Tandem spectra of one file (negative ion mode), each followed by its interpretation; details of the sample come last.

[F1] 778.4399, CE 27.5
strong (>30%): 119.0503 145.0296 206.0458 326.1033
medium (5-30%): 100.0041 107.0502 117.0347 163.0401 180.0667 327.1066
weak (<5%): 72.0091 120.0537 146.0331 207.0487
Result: Fragments with one fitting formula: 107.0502 C7H7O-, 100.0041 C3H2NO3-.

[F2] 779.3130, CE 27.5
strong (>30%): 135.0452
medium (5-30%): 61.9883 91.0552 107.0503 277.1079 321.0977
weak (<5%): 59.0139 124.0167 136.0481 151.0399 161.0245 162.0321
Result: Fragments with one fitting formula: 107.0503 C7H7O-, 91.0552 C7H7-.

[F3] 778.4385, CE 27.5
strong (>30%): 61.9883 161.0243 [C9H5O3-] 715.4426
medium (5-30%): 78.9589 80.9652 133.0294 [C8H5O2-] 135.0454 [C8H7O2-] 179.0352 [C9H7O4-] 211.1335 [C12H19O3-] 212.1375 249.1854 250.1893 255.2320 277.2166 285.2071 [C16H29O4-] 291.1963 292.2006 716.4445
weak (<5%): 59.0137 71.0140 134.0367 162.0272 171.1022 [C9H15O3-] 185.1167 251.1649 253.0930 [C9H17O8-] 278.2202 279.2322 429.2254
Result: Best ion formula, uncertain: C41H64NO13-. Confidence 0.73.

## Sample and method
Organism listed for the study: Adiantum capillus-veneris
Acquired on: Q Exactive
Dataset: Reference metabolome of Adiantum capillus-veneris, several tissues, redundant spectra removed
